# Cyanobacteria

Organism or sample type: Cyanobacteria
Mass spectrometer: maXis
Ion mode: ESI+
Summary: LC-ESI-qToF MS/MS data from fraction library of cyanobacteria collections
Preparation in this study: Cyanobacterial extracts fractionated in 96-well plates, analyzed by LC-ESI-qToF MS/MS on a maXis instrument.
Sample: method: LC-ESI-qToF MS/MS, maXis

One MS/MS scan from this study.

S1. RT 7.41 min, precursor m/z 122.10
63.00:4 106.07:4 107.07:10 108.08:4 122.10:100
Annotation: C8H12N+; most likely C8H11N as [M+H]+. No structure assigned.
Chance of each structure for C8H11N [M+H]+: 11% N,N-Dimethylaniline, CN(C)c1ccccc1; 89% something else
